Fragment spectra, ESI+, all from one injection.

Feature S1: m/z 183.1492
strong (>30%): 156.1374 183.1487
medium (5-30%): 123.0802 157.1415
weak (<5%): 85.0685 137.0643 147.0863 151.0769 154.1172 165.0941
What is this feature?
Precursor loses HCN to 156.1374. Tentative composition C10H19N2O+. It comes off at 197 s.

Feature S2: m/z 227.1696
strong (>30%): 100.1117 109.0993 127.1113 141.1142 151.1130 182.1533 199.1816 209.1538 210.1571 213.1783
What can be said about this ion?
No confident formula. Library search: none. It comes off at 197 s.

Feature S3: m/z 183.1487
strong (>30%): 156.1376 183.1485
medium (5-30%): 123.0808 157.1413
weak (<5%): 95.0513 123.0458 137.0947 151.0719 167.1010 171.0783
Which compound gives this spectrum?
Precursor loses HCN to 156.1376. Likely formula C10H18N2O ([M+H]+, ion C10H19N2O+). A better scan would help confirm this. It comes off at 198 s.

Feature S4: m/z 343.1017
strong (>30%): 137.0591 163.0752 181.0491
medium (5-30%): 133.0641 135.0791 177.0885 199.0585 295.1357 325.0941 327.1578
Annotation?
Precursor loses C6H10O5 to 181.0491. Tentative composition C15H19O9+. A better scan would help confirm this. It comes off at 198 s.

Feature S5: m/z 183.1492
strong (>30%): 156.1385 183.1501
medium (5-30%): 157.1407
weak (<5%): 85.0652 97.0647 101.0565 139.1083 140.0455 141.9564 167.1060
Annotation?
Precursor loses HCN to 156.1385. Likely formula C10H18N2O ([M+H]+, ion C10H19N2O+). A better scan would help confirm this. It comes off at 199 s.

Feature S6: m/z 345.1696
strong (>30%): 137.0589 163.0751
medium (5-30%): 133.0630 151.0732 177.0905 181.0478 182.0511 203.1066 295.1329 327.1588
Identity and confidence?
Precursor loses H2O to 327.1588. Tentatively Secoisolariciresinol, COc1cc(CC(CO)C(CO)Cc2ccc(O)c(OC)c2)ccc1O (C20H26O6, [M+H-H2O]+). Class: Dibenzylbutane lignans. It comes off at 199 s.
Candidates, with the chance of each: Secoisolariciresinol, COc1cc(CC(CO)C(CO)Cc2ccc(O)c(OC)c2)ccc1O as [M+H-H2O]+ 0.57 | 3,4-Divanillyltetrahydrofuran, COc1cc(CC2COCC2Cc2ccc(O)c(OC)c2)ccc1O as [M+H]+ 0.20 | none of these 0.23

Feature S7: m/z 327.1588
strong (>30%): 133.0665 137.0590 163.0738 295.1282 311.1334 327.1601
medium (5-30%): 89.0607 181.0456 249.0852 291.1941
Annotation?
Ion formula C20H23O4+; adduct and structure open. Much of the strong signal is not assigned to this ion. It comes off at 200 s.

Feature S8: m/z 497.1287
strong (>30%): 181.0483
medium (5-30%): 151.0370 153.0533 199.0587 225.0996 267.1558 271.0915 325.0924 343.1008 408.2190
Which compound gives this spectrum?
Tentative composition C22H25O13+. A better scan would help confirm this. It comes off at 200 s.

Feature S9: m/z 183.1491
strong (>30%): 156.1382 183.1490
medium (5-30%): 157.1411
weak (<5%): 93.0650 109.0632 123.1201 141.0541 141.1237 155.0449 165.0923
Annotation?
Precursor loses HCN to 156.1382. Likely formula C10H18N2O ([M+H]+, ion C10H19N2O+). A better scan would help confirm this. It comes off at 201 s.

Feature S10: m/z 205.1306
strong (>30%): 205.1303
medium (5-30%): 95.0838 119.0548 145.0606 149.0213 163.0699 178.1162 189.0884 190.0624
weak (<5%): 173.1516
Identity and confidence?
Tentative composition C10H18N2NaO+. This ion alone may not settle the call. It comes off at 201 s.

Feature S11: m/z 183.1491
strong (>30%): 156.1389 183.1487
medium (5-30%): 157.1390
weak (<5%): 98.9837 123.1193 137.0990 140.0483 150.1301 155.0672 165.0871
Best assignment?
Precursor loses HCN to 156.1389. Ion formula C10H19N2O+; adduct and structure open. A better scan would help confirm this. It comes off at 202 s.

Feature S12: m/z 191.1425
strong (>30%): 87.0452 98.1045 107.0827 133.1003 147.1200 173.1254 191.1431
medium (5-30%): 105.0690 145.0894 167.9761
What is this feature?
Tentative composition C13H19O+. Much of the strong signal is not assigned to this ion. It comes off at 203 s.

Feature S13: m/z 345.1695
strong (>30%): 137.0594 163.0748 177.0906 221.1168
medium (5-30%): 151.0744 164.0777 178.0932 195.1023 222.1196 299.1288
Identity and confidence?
Precursor loses C2H6O to 299.1288. Likely formula C20H24O5 ([M+H]+, ion C20H25O5+). It comes off at 204 s.
Candidates for C20H24O5 [M+H]+, with the chance of each: COc1cc(C2CCc3cc(CCCO)cc(OC)c3O2)ccc1O (in silico) 0.12 | COc1cc(C2Oc3c(OC)cc(CCCO)cc3C2C)ccc1O 0.04 | none of these 0.84

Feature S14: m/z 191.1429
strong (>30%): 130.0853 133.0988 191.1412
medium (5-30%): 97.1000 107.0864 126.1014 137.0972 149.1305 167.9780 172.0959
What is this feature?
By mass alone: 137.0972 C9H13O+, 107.0864 C8H11+. No confident formula. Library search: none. It comes off at 204 s.

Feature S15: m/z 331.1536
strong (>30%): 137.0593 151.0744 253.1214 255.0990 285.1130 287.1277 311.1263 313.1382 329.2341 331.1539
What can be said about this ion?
Likely formula C19H22O5 ([M+H]+, ion C19H23O5+). It comes off at 205 s.

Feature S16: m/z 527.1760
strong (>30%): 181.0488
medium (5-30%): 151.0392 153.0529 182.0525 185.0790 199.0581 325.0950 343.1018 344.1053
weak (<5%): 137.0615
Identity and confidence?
Likely formula C24H30O13 ([M+H]+, ion C24H31O13+). A better scan would help confirm this. It comes off at 205 s.
Candidates for C24H30O13 [M+H]+, with the chance of each: COc1cc(C(=O)OCC2OC(Oc3c(OC)cc(CO)cc3OC)C(O)C(O)C2O)cc(OC)c1O (in silico) 0.07 | COc1cc(OC)c(OC2OC(COC(=O)c3cc(OC)c(O)c(OC)c3)C(O)C(O)C2O)c(OC)c1 (in silico) 0.06 | COc1cc(C(=O)OCC2OC(Oc3cc(OC)c(OC)c(OC)c3)C(O)C(O)C2O)cc(OC)c1O 0.04 | none of these 0.83

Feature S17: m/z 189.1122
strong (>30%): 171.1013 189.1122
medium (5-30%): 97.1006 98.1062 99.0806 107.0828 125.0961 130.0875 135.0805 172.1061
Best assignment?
Precursor loses H2O to 171.1013, 3 H2O to 135.0805, CH2O2 + H2O to 125.0961. Tentatively Azelaic acid, O=C(O)CCCCCCCC(=O)O (C9H16O4, [M+H]+). It comes off at 206 s.
Candidates for C9H16O4 [M+H]+, with the chance of each: Azelaic acid, O=C(O)CCCCCCCC(=O)O 0.64 | none of these 0.36

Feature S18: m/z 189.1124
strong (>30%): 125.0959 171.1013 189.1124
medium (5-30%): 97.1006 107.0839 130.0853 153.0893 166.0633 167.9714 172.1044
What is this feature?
Precursor loses H2O to 171.1013, CH2O2 + H2O to 125.0959. Fragment formulas: 171.1013 C9H15O3+, 125.0959 C8H13O+, 97.1006 C7H13+. Ion formula C9H17O4+; adduct and structure open. It comes off at 208 s.

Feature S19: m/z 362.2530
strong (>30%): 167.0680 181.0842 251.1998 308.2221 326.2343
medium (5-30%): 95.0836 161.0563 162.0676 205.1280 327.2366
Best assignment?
Precursor loses 3 H2O to 308.2221. Tentative composition C18H36NO6+. A better scan would help confirm this. Much of the strong signal is not assigned to this ion. It comes off at 208 s.

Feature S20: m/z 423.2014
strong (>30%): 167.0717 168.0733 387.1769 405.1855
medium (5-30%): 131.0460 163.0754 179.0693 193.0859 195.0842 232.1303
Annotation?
Fragment formulas: 193.0859 C11H13O3+, 179.0693 C10H11O3+, 163.0754 C10H11O2+. Likely formula C22H30O8 ([M+H]+, ion C22H31O8+). Much of the strong signal is not assigned to this ion. It comes off at 208 s.

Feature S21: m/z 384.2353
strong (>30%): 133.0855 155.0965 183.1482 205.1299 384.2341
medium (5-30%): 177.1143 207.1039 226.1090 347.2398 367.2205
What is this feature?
Tentative composition C18H35NNaO6+. This ion alone may not settle the call. It comes off at 208 s.

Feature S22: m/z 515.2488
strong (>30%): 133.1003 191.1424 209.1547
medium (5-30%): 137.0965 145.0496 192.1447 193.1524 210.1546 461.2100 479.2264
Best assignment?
Precursor loses 2 H2O to 479.2264, C12H20O10 to 191.1424. Assigned ions: 209.1547 C13H21O2+, 191.1424 C13H19O+. Tentative composition C25H39O11+. It comes off at 209 s.

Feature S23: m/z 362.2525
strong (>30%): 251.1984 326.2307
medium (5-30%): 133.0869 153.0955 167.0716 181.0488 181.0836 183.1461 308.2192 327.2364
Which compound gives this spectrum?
Precursor loses 2 H2O to 326.2307, 3 H2O to 308.2192. Tentative composition C18H36NO6+. A better scan would help confirm this. It comes off at 209 s.

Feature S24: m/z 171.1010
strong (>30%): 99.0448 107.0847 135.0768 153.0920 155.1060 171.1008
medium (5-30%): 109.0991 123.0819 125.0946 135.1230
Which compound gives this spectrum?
Precursor loses CH2O2 to 125.0946, CH2O2 + H2O to 107.0847. Tentative composition C9H15O3+. It comes off at 210 s.

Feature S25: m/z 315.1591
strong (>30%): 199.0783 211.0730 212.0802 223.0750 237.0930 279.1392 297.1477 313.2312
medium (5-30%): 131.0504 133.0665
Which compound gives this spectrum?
Precursor loses H2O to 297.1477. Likely formula C19H22O4 ([M+H]+, ion C19H23O4+). Much of the strong signal is not assigned to this ion. It comes off at 211 s.

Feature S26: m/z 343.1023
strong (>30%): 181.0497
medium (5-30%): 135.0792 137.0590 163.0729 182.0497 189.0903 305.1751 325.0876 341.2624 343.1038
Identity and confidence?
Precursor loses C6H10O5 to 181.0497. Tentative composition C15H19O9+. It comes off at 212 s.

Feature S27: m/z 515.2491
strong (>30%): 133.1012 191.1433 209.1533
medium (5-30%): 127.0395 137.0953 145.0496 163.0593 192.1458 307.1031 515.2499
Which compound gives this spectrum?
Precursor loses C12H20O10 to 191.1433. Main product ions: 209.1533 C13H21O2+, 191.1433 C13H19O+. Likely formula C25H38O11 ([M+H]+, ion C25H39O11+). Class: Saccharolipids. It comes off at 215 s.
Candidates for C25H38O11 [M+H]+, with the chance of each: CC1=CC(=O)CC(C)(C)C1C=CC(C)OC1OC(CO)C(O)C(OC(=O)CC(C)(O)CC(=O)O)C1O (in silico) 0.09 | CC1=CC(=O)CC(C)(C)C1C=CC(C)OC1OC(COC(=O)CC(C)(O)CC(=O)O)C(O)C(O)C1O (in silico) 0.09 | none of these 0.82

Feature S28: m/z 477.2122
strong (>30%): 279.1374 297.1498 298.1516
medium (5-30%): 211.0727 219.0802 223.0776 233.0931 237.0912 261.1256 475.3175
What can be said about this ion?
Precursor loses C6H12O6 to 297.1498. Fragment formulas: 297.1498 C19H21O3+, 279.1374 C19H19O2+. Likely formula C25H32O9 ([M+H]+, ion C25H33O9+). It comes off at 215 s.

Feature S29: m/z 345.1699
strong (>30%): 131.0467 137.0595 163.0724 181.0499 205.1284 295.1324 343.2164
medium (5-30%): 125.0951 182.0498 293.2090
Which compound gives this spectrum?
Likely formula C20H24O5 ([M+H]+, ion C20H25O5+). Much of the strong signal is not assigned to this ion. It comes off at 215 s.

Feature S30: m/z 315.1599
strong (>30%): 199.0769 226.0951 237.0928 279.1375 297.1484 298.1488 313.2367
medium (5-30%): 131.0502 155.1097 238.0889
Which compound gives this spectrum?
Precursor loses H2O to 297.1484, 2 H2O to 279.1375. Fragment formulas: 297.1484 C19H21O3+, 279.1375 C19H19O2+. Likely formula C19H22O4 ([M+H]+, ion C19H23O4+). It comes off at 215 s.

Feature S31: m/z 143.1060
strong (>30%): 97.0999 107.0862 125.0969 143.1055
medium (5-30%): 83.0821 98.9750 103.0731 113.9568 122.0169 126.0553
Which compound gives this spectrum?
Precursor loses CH2O2 to 97.0999. Tentative composition C8H15O2+. A better scan would help confirm this. It comes off at 215 s.

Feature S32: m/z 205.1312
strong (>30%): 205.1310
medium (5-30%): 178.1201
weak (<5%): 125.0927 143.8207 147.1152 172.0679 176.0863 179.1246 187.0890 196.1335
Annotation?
Precursor loses HCN to 178.1201. Tentative composition C10H18N2NaO+. A better scan would help confirm this. It comes off at 218 s.

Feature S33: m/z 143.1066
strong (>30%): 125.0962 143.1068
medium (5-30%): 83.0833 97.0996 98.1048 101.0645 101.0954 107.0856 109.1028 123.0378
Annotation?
Precursor loses H2O to 125.0962, 2 H2O to 107.0856, C2H2O to 101.0954. Likely formula C8H14O2 ([M+H]+, ion C8H15O2+). Class: Lactones. A better scan would help confirm this. It comes off at 218 s.
Candidates for C8H14O2 [M+H]+, with the chance of each: CCCC1CCCC(=O)O1 0.34 | gamma-Octanolactone, CCCCC1CCC(=O)O1 0.11 | none of these 0.55

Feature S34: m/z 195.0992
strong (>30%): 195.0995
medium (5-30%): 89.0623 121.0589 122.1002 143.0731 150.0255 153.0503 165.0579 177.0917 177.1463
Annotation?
Ion formula C9H16NaO3+; adduct and structure open. This ion alone may not settle the call. It comes off at 218 s.

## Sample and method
Listed for the study as a whole: Homo sapiens, environmental samples
Mass spectrometer: maXis
Preparation in this study: Swab samples extracted and analysed by LC-MS/MS on a maXis QTOF instrument; samples run in 96-well plates.
Run details: material: house wall surface
Project: Amazon skin and environmental samples
Repository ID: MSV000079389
